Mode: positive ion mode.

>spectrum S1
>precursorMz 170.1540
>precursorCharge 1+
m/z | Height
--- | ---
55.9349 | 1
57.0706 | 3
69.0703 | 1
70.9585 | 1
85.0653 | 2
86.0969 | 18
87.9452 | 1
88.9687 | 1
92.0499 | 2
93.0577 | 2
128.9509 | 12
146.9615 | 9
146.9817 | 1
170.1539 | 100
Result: Ion C10H20NO+, likely [M+H]+ of C10H19NO; structure open. Retention time: 386 s.

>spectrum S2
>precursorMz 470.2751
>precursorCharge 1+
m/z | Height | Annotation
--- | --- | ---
57.0706 | 10 | C4H9+
74.0970 | 100 | C4H12N+
216.9498 | 11 | 
216.9754 | 6 | 
Result: Tentative composition C24H40NO8+. Confidence 0.64. Retention time: 387 s.

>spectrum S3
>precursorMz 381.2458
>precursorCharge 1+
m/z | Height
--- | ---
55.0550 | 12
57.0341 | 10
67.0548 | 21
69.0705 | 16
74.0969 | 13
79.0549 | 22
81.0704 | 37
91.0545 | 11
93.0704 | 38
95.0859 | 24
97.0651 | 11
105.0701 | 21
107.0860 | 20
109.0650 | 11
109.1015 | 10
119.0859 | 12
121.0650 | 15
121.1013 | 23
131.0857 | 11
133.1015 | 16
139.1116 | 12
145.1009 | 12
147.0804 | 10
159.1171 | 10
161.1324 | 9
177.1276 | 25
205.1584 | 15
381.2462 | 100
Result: Fragments with one fitting formula: 161.1324 C12H17+, 159.1171 C12H15+, 147.0804 C10H11O+, 139.1116 C9H15O+, 133.1015 C10H13+, 131.0857 C10H11+, 121.1013 C9H13+, 121.0650 C8H9O+, 119.0859 C9H11+, 109.1015 C8H13+, 109.0650 C7H9O+, 107.0860 C8H11+, 105.0701 C8H9+, 97.0651 C6H9O+, 95.0859 C7H11+, 93.0704 C7H9+, 91.0545 C7H7+, 81.0704 C6H9+, 79.0549 C6H7+, 74.0969 C4H12N+, 69.0705 C5H9+, 67.0548 C5H7+, 57.0341 C3H5O+. Formula: undetermined. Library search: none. Retention time: 390 s.

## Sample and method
Source given for the study: environmental samples
MS platform: Q Exactive
This injection: setting: CTD cast seawater; material: seawater dissolved organic matter (PPL extract); method: LC-MS/MS positive mode, Q Exactive
Project: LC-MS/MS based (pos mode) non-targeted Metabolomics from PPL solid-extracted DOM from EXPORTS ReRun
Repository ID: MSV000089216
